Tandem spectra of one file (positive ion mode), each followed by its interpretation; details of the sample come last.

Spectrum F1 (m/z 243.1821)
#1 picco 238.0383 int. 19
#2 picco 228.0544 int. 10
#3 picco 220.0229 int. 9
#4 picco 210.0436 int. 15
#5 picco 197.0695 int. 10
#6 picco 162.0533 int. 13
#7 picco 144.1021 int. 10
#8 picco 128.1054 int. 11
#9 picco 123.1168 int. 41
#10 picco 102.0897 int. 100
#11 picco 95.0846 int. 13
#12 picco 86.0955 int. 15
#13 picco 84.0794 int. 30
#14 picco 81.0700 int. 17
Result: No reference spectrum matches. Tentative formulas, best first: C11H23N4O2+ (62% of fragment height). By mass alone: 86.0955 C5H12N+, 84.0794 C5H10N+. Possible markers: 86.0955 (leucine or isoleucine immonium), 84.0794 (lysine or pipecolate immonium). It comes off at 99 s.

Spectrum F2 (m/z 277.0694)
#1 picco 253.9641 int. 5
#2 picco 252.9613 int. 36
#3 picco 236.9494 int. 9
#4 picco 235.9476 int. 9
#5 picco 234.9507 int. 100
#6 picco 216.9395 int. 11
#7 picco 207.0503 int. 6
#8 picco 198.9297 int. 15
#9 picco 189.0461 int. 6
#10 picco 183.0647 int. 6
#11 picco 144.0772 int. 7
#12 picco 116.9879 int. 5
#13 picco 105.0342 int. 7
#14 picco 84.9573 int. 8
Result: Likely inorganic or metal-containing ion. Estimated probability 0.80. It comes off at 119 s.

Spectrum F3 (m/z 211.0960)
#1 picco 209.1244 int. 12
#2 picco 193.1326 int. 38
#3 picco 165.1372 int. 29
#4 picco 165.1011 int. 12
#5 picco 163.1257 int. 8
#6 picco 163.0589 int. 8
#7 picco 149.0591 int. 50 C9H9O2+ loss of C2H6O2
#8 picco 147.0910 int. 7
#9 picco 109.0737 int. 13
#10 picco 105.0325 int. 100 C7H5O+
#11 picco 96.0670 int. 8
#12 picco 93.0574 int. 10
#13 picco 84.9594 int. 15
#14 picco 77.0364 int. 7
Result: Ion formula probably C11H15O4+. Estimated probability 0.53. It comes off at 109 s.
Candidates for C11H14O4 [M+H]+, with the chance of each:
2-(2-Hydroxyethoxy)ethyl benzoate, O=C(OCCOCCO)c1ccccc1: 0.35
other: 0.65

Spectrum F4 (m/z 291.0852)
#1 picco 259.1144 int. 10
#2 picco 207.0653 int. 10 C11H11O4+ loss of C4H4O2
#3 picco 197.0118 int. 6
#4 picco 165.0546 int. 9 C9H9O3+
#5 picco 164.0783 int. 7
#6 picco 161.0588 int. 20 C10H9O2+
#7 picco 160.0900 int. 6
#8 picco 151.0744 int. 6 C9H11O2+
#9 picco 147.0433 int. 27 C9H7O2+
#10 picco 144.1013 int. 9
#11 picco 140.0411 int. 8
#12 picco 139.0389 int. 100 C7H7O3+
#13 picco 130.0865 int. 11
#14 picco 123.0439 int. 73 C7H7O2+
Result: [M+H]+ of C15H14O6, probably epicatechin, Oc1cc(O)c2c(c1)OC(c1ccc(O)c(O)c1)C(O)C2. Likely class: Flavonoids. Estimated probability 0.79. It comes off at 79 s.
Candidates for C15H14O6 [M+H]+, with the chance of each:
epicatechin, Oc1cc(O)c2c(c1)OC(c1ccc(O)c(O)c1)C(O)C2: 0.79
other: 0.21

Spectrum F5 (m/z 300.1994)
#1 picco 282.1791 int. 12
#2 picco 281.0265 int. 13
#3 picco 248.9385 int. 12
#4 picco 237.0340 int. 21
#5 picco 235.0448 int. 16
#6 picco 217.0365 int. 13
#7 picco 185.0832 int. 10
#8 picco 177.1112 int. 11
#9 picco 137.0584 int. 100 C8H9O2+
#10 picco 133.0856 int. 31 C6H13O3+
#11 picco 122.0358 int. 16
#12 picco 116.0690 int. 22
#13 picco 89.0595 int. 44 C4H9O2+
#14 picco 86.0961 int. 19
Result: Ion formula probably C12H30NO7+. A better scan would help confirm this. Estimated probability 0.80. It comes off at 116 s.

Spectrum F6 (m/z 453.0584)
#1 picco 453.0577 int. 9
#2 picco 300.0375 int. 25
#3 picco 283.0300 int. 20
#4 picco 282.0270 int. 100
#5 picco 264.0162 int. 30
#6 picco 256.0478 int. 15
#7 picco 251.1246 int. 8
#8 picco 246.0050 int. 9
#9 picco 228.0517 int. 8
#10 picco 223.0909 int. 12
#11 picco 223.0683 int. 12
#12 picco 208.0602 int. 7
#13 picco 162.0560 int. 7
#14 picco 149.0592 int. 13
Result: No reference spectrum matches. Tentative formulas, best first: C18H17N2O10S+ (92% of fragment height); C11H22N2O13PS+ (96% of fragment height). It comes off at 98 s.

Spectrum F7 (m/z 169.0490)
#1 picco 169.0522 int. 5
#2 picco 141.0542 int. 29 C7H9O3+ loss of CO
#3 picco 126.0306 int. 35
#4 picco 124.0120 int. 5
#5 picco 112.0128 int. 7
#6 picco 111.0071 int. 100 C5H3O3+ loss of C3H6O
#7 picco 109.0273 int. 6 C6H5O2+ loss of C2H4O2
#8 picco 105.0350 int. 5 C7H5O+ loss of CH2O2 + H2O
#9 picco 102.9694 int. 15
#10 picco 98.0360 int. 6
#11 picco 95.0494 int. 6 C6H7O+ loss of C2H2O3
#12 picco 85.9650 int. 5
#13 picco 84.9587 int. 47
#14 picco 68.9959 int. 9 C3HO2+
Result: [M+H]+ of C8H8O4; best candidate, uncertain: 2,6-Dimethoxyquinone, COC1=CC(=O)C=C(OC)C1=O. Likely class: Organooxygen compounds. Estimated probability 0.59. It comes off at 99 s.
Candidates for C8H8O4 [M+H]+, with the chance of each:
2,6-Dimethoxyquinone, COC1=CC(=O)C=C(OC)C1=O: 0.59
2,5-Dimethoxy-1,4-benzoquinone, COC1=CC(=O)C(OC)=CC1=O: 0.14
4,5-dimethoxycyclohexa-3,5-diene-1,2-dione, COC1=CC(=O)C(=O)C=C1OC: 0.05
3,5-dimethoxycyclohexa-3,5-diene-1,2-dione, COC1=CC(=O)C(=O)C(OC)=C1: 0.04
other: 0.18

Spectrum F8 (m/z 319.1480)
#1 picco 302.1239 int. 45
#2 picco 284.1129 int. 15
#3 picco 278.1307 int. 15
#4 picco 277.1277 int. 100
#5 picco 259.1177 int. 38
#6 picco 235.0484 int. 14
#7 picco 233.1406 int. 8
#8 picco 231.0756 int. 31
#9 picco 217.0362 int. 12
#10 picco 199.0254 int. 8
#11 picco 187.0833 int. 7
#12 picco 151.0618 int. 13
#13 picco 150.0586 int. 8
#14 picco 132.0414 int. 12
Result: Likely metal adduct ion. Estimated probability 0.59. It comes off at 110 s.

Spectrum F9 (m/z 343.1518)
#1 picco 328.0018 int. 18
#2 picco 300.0094 int. 19
#3 picco 284.0165 int. 10
#4 picco 282.0277 int. 18
#5 picco 257.0707 int. 13
#6 picco 200.1388 int. 8
#7 picco 163.0754 int. 100 C10H11O2+
#8 picco 162.0548 int. 13
#9 picco 146.0571 int. 14
#10 picco 144.1007 int. 9
#11 picco 144.0804 int. 12
#12 picco 139.0388 int. 11 C7H7O3+
#13 picco 116.0706 int. 10
#14 picco 105.0329 int. 81 C7H5O+
Result: [M+H]+ of C20H22O5; a weak lead is Di(propylene glycol) dibenzoate, CC(COCC(C)OC(=O)c1ccccc1)OC(=O)c1ccccc1 or something close to it. Estimated probability 0.58. It comes off at 95 s.
Candidates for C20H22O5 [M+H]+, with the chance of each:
Di(propylene glycol) dibenzoate, CC(COCC(C)OC(=O)c1ccccc1)OC(=O)c1ccccc1: 0.44
2-(2-benzoyloxypropoxy)propyl benzoate, CC(COC(=O)c1ccccc1)OCC(C)OC(=O)c1ccccc1: 0.16
3-(3-benzoyloxypropoxy)propyl benzoate, O=C(OCCCOCCCOC(=O)c1ccccc1)c1ccccc1: 0.07
other: 0.33

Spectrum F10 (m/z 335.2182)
#1 picco 281.1882 int. 14 C15H25N2O3+ loss of 3 H2O
#2 picco 251.1761 int. 100 C14H23N2O2+ loss of CH8O4
#3 picco 194.1176 int. 12
#4 picco 176.1066 int. 21 C11H14NO+
#5 picco 173.1651 int. 14 C9H21N2O+
#6 picco 164.1074 int. 25 C10H14NO+
#7 picco 156.1391 int. 16 C9H18NO+
#8 picco 154.1221 int. 12 C9H16NO+
#9 picco 150.0632 int. 46
#10 picco 149.0604 int. 59 C9H9O2+
#11 picco 120.0805 int. 12 C8H10N+
#12 picco 105.0334 int. 26 C7H5O+
#13 picco 86.0964 int. 18 C5H12N+
#14 picco 84.0808 int. 32 C5H10N+
Result: Ion C15H31N2O6+, likely [M+H]+ of C15H30N2O6; structure open. Estimated probability 0.82. It comes off at 32 s.
Candidates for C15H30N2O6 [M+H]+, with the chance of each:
CCCC(=O)NCCCCCNCC(=O)C(O)C(O)C(O)CO (in silico): 0.12
other: 0.88

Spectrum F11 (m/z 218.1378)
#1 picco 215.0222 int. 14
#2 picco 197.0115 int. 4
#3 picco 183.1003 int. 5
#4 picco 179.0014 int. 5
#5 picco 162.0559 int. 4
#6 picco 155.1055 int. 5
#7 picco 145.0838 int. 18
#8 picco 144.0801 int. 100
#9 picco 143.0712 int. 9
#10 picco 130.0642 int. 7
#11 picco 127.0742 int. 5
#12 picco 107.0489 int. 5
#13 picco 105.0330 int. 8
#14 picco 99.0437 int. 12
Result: Ion formula C10H20NO4+; adduct and structure open. It comes off at 93 s.

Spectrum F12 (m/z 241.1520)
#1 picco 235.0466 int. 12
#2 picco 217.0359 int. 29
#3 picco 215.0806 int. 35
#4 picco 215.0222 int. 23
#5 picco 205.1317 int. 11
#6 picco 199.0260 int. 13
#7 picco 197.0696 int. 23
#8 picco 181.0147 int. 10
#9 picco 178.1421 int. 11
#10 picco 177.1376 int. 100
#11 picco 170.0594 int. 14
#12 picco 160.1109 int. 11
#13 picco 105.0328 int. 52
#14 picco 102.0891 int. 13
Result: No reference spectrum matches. Formula: undetermined. Losses from the precursor: 2 H2O to 205.1317, CH2O2 + H2O to 177.1376. It comes off at 118 s.

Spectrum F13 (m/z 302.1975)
#1 picco 302.1950 int. 28
#2 picco 300.1906 int. 8
#3 picco 221.0320 int. 14
#4 picco 203.0255 int. 13
#5 picco 159.1151 int. 19 C12H15+
#6 picco 152.0729 int. 11
#7 picco 142.0870 int. 10 C7H12NO2+
#8 picco 139.1237 int. 14
#9 picco 128.1062 int. 10 C7H14NO+
#10 picco 123.1171 int. 38 C9H15+
#11 picco 116.0704 int. 11 C5H10NO2+
#12 picco 102.0912 int. 100 C5H12NO+
#13 picco 86.0955 int. 13 C5H12N+
#14 picco 84.0804 int. 22 C5H10N+
Result: Ion formula probably C15H28NO5+. Estimated probability 0.63. It comes off at 46 s.
Candidates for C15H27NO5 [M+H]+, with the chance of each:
CCON1C(C)(C)CC(OC(=O)CCC(=O)O)CC1(C)C: 0.19
CC1(C)CC(OC(=O)CCC(=O)O)CC(C)(C)N1CCO: 0.11
CC(CC=O)CN(C(=O)OC(C)(C)C)C(=O)OC(C)(C)C: 0.04
other: 0.66

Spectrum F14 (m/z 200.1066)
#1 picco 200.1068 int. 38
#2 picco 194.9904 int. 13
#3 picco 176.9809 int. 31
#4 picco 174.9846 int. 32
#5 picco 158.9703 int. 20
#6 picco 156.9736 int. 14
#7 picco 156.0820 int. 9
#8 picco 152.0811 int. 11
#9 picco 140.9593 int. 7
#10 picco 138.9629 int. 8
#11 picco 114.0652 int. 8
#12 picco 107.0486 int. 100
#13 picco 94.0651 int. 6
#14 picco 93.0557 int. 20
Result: Ion C13H14NO+, likely [M+H]+ of C13H13NO; structure open. It comes off at 61 s.

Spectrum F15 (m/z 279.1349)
#1 picco 279.1349 int. 39 C14H19N2O4+ (precursor)
#2 picco 277.1541 int. 11
#3 picco 277.1199 int. 11
#4 picco 261.1248 int. 10 C14H17N2O3+ loss of H2O
#5 picco 214.1441 int. 20
#6 picco 165.1028 int. 15 C9H13N2O+
#7 picco 145.0741 int. 16
#8 picco 136.0757 int. 100 C8H10NO+
#9 picco 123.0791 int. 17 C8H11O+
#10 picco 120.0808 int. 18 C8H10N+
#11 picco 119.0500 int. 19 C8H7O+
#12 picco 116.0704 int. 20 C5H10NO2+
#13 picco 91.0547 int. 17 C7H7+
#14 picco 70.0650 int. 10 C4H8N+
Result: Ion C14H19N2O4+, likely [M+H]+ of C14H18N2O4; structure open. Likely class: Carboxylic acids and derivatives. Estimated probability 0.78. It comes off at 34 s.

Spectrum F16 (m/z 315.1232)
#1 picco 313.1762 int. 9
#2 picco 243.1464 int. 6
#3 picco 198.1242 int. 6
#4 picco 197.1317 int. 4
#5 picco 191.0242 int. 4
#6 picco 180.1139 int. 14
#7 picco 166.0856 int. 5
#8 picco 150.0623 int. 8
#9 picco 149.0599 int. 100 C9H9O2+ (*CCOC(=O)c1ccccc1)
#10 picco 120.0805 int. 5
#11 picco 116.0705 int. 5
#12 picco 106.0372 int. 4
#13 picco 105.0332 int. 40 C7H5O+ benzoyl
#14 picco 84.0812 int. 7
Result: [M+H]+ of C18H18O5, probably Diethylene glycol dibenzoate, O=C(OCCOCCOC(=O)c1ccccc1)c1ccccc1. Estimated probability 0.79. It comes off at 28 s.
Candidates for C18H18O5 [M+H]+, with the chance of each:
Diethylene glycol dibenzoate, O=C(OCCOCCOC(=O)c1ccccc1)c1ccccc1: 0.79
other: 0.21

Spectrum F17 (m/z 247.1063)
#1 picco 197.0120 int. 11
#2 picco 184.0724 int. 13
#3 picco 174.0873 int. 13
#4 picco 173.0512 int. 12
#5 picco 170.0598 int. 16 C11H8NO+ loss of C2H7NO2
#6 picco 160.0772 int. 10 C10H10NO+ loss of C3H5NO2
#7 picco 157.0843 int. 15
#8 picco 156.0800 int. 100 C11H10N+ loss of C2H5NO3
#9 picco 146.0601 int. 20 C9H8NO+
#10 picco 144.0804 int. 37 C10H10N+
#11 picco 143.0716 int. 10 C7H11O3+
#12 picco 132.0808 int. 10 C9H10N+
#13 picco 130.0662 int. 21 C9H8N+
#14 picco 129.0678 int. 27
Result: Ion formula probably C13H15N2O3+. Estimated probability 0.55. It comes off at 80 s.

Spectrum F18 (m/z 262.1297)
#1 picco 244.1200 int. 29 C11H18NO5+ loss of H2O
#2 picco 228.1240 int. 22
#3 picco 216.1246 int. 80 C10H18NO4+ loss of CH2O2
#4 picco 200.1299 int. 53 C10H18NO3+ loss of CH2O3
#5 picco 198.1130 int. 48 C10H16NO3+ loss of CH2O2 + H2O
#6 picco 186.0590 int. 22
#7 picco 161.0699 int. 30
#8 picco 154.0867 int. 22 C8H12NO2+
#9 picco 144.1025 int. 24 C7H14NO2+
#10 picco 132.1024 int. 96 C6H14NO2+
#11 picco 130.0872 int. 42 C6H12NO2+
#12 picco 112.0388 int. 19 C5H6NO2+
#13 picco 86.0967 int. 100 C5H12N+
#14 picco 84.0812 int. 81 C5H10N+
Result: Ion C11H20NO6+, likely [M+H]+ of C11H19NO6; structure open. Likely class: Carboxylic acids and derivatives. Estimated probability 0.82. It comes off at 21 s.

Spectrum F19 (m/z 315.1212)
#1 picco 297.1798 int. 3
#2 picco 282.0278 int. 5
#3 picco 216.1216 int. 18
#4 picco 176.0918 int. 5
#5 picco 172.1323 int. 5
#6 picco 162.0545 int. 4
#7 picco 159.0645 int. 9 C7H11O4+
#8 picco 154.1230 int. 3
#9 picco 150.0618 int. 7
#10 picco 149.0589 int. 100 C9H9O2+ (*CCOC(=O)c1ccccc1)
#11 picco 115.0376 int. 5 C5H7O3+
#12 picco 106.0372 int. 3
#13 picco 105.0327 int. 42 C7H5O+ benzoyl
#14 picco 99.0438 int. 4 C5H7O2+
Result: [M+H]+ of C18H18O5, probably Diethylene glycol dibenzoate, O=C(OCCOCCOC(=O)c1ccccc1)c1ccccc1. A better scan would help confirm this. Estimated probability 0.87. It comes off at 88 s.
Candidates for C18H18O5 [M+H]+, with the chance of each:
Diethylene glycol dibenzoate, O=C(OCCOCCOC(=O)c1ccccc1)c1ccccc1: 0.87
other: 0.13

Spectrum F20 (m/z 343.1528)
#1 picco 341.1866 int. 9
#2 picco 217.0912 int. 6
#3 picco 205.0317 int. 6
#4 picco 183.0984 int. 11
#5 picco 181.0839 int. 6 C10H13O3+
#6 picco 181.0476 int. 8 C9H9O4+
#7 picco 164.0794 int. 9
#8 picco 163.0748 int. 100 C10H11O2+
#9 picco 163.0270 int. 6
#10 picco 128.1056 int. 7
#11 picco 110.0696 int. 6
#12 picco 105.0330 int. 69 C7H5O+
#13 picco 102.0894 int. 13
#14 picco 84.0811 int. 8
Result: [M+H]+ of C20H22O5; a weak lead is Di(propylene glycol) dibenzoate, CC(COCC(C)OC(=O)c1ccccc1)OC(=O)c1ccccc1 or something close to it. Estimated probability 0.59. It comes off at 71 s.
Candidates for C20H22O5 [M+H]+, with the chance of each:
Di(propylene glycol) dibenzoate, CC(COCC(C)OC(=O)c1ccccc1)OC(=O)c1ccccc1: 0.42
2-(2-benzoyloxypropoxy)propyl benzoate, CC(COC(=O)c1ccccc1)OCC(C)OC(=O)c1ccccc1: 0.25
3-(3-benzoyloxypropoxy)propyl benzoate, O=C(OCCCOCCCOC(=O)c1ccccc1)c1ccccc1: 0.10
3-(2-benzoyloxypropoxy)propyl benzoate, CC(COCCCOC(=O)c1ccccc1)OC(=O)c1ccccc1: 0.04
other: 0.19

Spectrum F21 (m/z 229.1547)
#1 picco 199.0632 int. 6
#2 picco 187.0262 int. 5
#3 picco 167.0731 int. 6
#4 picco 149.0604 int. 32
#5 picco 138.0922 int. 8 C8H12NO+ loss of C3H9NO2
#6 picco 130.1225 int. 10 C7H16NO+ loss of C4H5NO2
#7 picco 116.0707 int. 100 C5H10NO2+
#8 picco 114.0915 int. 11 C6H12NO+
#9 picco 106.0396 int. 7
#10 picco 105.0337 int. 41 C7H5O+
#11 picco 86.0962 int. 84 C5H12N+
#12 picco 84.9607 int. 5
#13 picco 72.0810 int. 17 C4H10N+
#14 picco 70.0650 int. 31 C4H8N+
Result: Ion C11H21N2O3+, likely [M+H]+ of C11H20N2O3; structure open. Likely class: Carboxylic acids and derivatives. Estimated probability 0.89. It comes off at 56 s.
Candidates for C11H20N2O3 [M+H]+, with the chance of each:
Leucylproline, CC(C)CC(N)C(=O)N1CCCC1C(=O)O: 0.21
H-Ile-Pro-OH, CCC(C)C(N)C(=O)N1CCCC1C(=O)O: 0.13
other: 0.66

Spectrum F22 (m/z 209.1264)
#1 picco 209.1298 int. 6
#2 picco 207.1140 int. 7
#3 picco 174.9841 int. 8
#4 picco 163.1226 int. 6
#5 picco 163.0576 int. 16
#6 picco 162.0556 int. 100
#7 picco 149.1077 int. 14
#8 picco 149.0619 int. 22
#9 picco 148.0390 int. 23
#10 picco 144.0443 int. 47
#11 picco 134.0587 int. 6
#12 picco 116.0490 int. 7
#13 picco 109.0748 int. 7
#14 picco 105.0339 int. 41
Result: Ion formula C9H18N2NaO2+; adduct and structure open. Another ion of the same compound would help confirm this. Some main peaks are unassigned, so the spectrum may be mixed. It comes off at 42 s.

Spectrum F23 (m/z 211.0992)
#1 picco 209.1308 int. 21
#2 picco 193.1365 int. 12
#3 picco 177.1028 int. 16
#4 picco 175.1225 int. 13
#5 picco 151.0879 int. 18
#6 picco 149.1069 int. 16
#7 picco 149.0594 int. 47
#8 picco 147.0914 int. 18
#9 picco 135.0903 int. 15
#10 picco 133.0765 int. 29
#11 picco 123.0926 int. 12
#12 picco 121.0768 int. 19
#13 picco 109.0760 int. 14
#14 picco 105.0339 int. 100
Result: Ion formula probably C11H15O4+. A better scan would help confirm this. Some main peaks are unassigned, so the spectrum may be mixed. It comes off at 33 s.

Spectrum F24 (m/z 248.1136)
#1 picco 248.1144 int. 100 C11H14N5O2+ (precursor)
#2 picco 231.1083 int. 10
#3 picco 230.1038 int. 97 C11H12N5O+ loss of H2O
#4 picco 218.1030 int. 15 C10H12N5O+ loss of CH2O
#5 picco 217.0947 int. 44
#6 picco 216.0829 int. 14
#7 picco 215.0796 int. 83
#8 picco 214.0716 int. 17 C10H8N5O+ loss of CH6O
#9 picco 203.0790 int. 11
#10 picco 202.0728 int. 33 C9H8N5O+ loss of C2H6O
#11 picco 189.1009 int. 14
#12 picco 158.0972 int. 7
#13 picco 158.0612 int. 7
#14 picco 146.0627 int. 7
Result: Ion formula probably C11H14N5O2+. A better scan would help confirm this. Estimated probability 0.74. It comes off at 54 s.
Candidates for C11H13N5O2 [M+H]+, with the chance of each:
CC(CO)c1cn2c3nc[nH]c3c(=O)n(C)c2n1 (in silico): 0.11
other: 0.89

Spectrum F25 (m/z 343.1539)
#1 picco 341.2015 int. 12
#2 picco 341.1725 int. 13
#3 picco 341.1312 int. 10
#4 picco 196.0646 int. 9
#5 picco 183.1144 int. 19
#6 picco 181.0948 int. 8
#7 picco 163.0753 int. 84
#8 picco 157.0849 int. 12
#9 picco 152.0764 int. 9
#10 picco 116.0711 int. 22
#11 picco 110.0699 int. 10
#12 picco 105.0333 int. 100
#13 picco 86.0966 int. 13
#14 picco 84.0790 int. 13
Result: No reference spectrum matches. Tentative formulas, best first: C15H23N2O7+ (79% of fragment height). By mass alone: 116.0711 C5H10NO2+, 86.0966 C5H12N+, 84.0790 C5H10N+. It comes off at 39 s.

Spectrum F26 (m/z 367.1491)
#1 picco 365.1353 int. 42
#2 picco 332.1144 int. 24 C17H18NO6+ loss of H2O + NH3
#3 picco 303.1337 int. 12 C16H19N2O4+ loss of CH2O2 + H2O
#4 picco 276.1216 int. 11 C15H18NO4+ loss of C2H5NO3
#5 picco 258.1132 int. 13 C15H16NO3+
#6 picco 229.0981 int. 22 C13H13N2O2+
#7 picco 202.0821 int. 11
#8 picco 188.0707 int. 100 C11H10NO2+
#9 picco 156.0807 int. 31 C11H10N+
#10 picco 146.0601 int. 46 C9H8NO+
#11 picco 144.0803 int. 25 C10H10N+
#12 picco 130.0645 int. 25 C9H8N+
#13 picco 127.0377 int. 13 C6H7O3+
#14 picco 110.0722 int. 23
Result: [M+H]+ of C17H22N2O7; best candidate, uncertain: 1-beta-D-Glucopyranosyl-L-tryptophan, NC(Cc1cn(C2OC(CO)C(O)C(O)C2O)c2ccccc12)C(=O)O. Likely class: Nucleoside and nucleotide analogues. Estimated probability 0.68. It comes off at 49 s.
Candidates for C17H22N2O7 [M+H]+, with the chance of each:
1-beta-D-Glucopyranosyl-L-tryptophan, NC(Cc1cn(C2OC(CO)C(O)C(O)C2O)c2ccccc12)C(=O)O: 0.68
Tryptophan 2-C-mannoside, NC(Cc1c(C2OC(CO)C(O)C(O)C2O)[nH]c2ccccc12)C(=O)O: 0.09
other: 0.23

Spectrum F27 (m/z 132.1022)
#1 picco 117.0577 int. 8
#2 picco 87.1013 int. 7
#3 picco 86.0964 int. 100 C5H12N+ loss of CH2O2
#4 picco 84.0791 int. 17 C5H10N+ loss of CH4O2
#5 picco 84.0441 int. 11 C4H6NO+ loss of C2H8O
#6 picco 80.0495 int. 3
#7 picco 69.0688 int. 12 C5H9+ loss of CH5NO2
Result: [M+H]+ of C6H13NO2; a weak lead is Leucine, CC(C)CC(N)C(=O)O or something close to it. Likely class: Carboxylic acids and derivatives. Estimated probability 0.62. It comes off at 22 s.
Candidates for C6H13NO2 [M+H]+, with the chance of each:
Leucine, CC(C)CC(N)C(=O)O: 0.62
Isoleucine, CCC(C)C(N)C(=O)O: 0.05
other: 0.33

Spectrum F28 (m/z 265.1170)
#1 picco 256.0467 int. 13
#2 picco 254.0340 int. 20
#3 picco 238.0383 int. 15
#4 picco 234.9528 int. 14
#5 picco 228.0549 int. 18
#6 picco 215.0240 int. 9
#7 picco 210.0425 int. 16
#8 picco 162.0546 int. 22 C9H8NO2+
#9 picco 130.0496 int. 64 C5H8NO3+
#10 picco 120.0799 int. 100 C8H10N+
#11 picco 105.0329 int. 10 C7H5O+
#12 picco 103.0555 int. 9 C8H7+
#13 picco 91.0537 int. 26 C7H7+
#14 picco 84.0428 int. 15 C4H6NO+
Result: Ion formula probably C13H17N2O4+. Likely class: Carboxylic acids and derivatives. Estimated probability 0.66. It comes off at 98 s.

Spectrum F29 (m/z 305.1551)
#1 picco 305.1548 int. 100 C12H26NaO7+ (precursor)
#2 picco 221.0678 int. 1
#3 picco 217.0714 int. 1
#4 picco 217.0333 int. 1
#5 picco 215.0214 int. 1
#6 picco 185.0816 int. 1 C9H13O4+
#7 picco 181.0626 int. 1
#8 picco 158.0618 int. 1
#9 picco 153.0479 int. 1
#10 picco 144.1019 int. 1
#11 picco 138.0609 int. 1
#12 picco 137.0592 int. 13 C8H9O2+
#13 picco 122.0351 int. 1
#14 picco 70.0640 int. 1
Result: [M+Na]+ of C12H26O7, probably Hexaethylene glycol, OCCOCCOCCOCCOCCOCCO. Another ion of the same compound would help confirm this. Estimated probability 0.77. It comes off at 122 s.

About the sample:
Sample origin: Homo sapiens
MS platform: impact
Method: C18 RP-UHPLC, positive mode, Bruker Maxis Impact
Material: Urine
Study: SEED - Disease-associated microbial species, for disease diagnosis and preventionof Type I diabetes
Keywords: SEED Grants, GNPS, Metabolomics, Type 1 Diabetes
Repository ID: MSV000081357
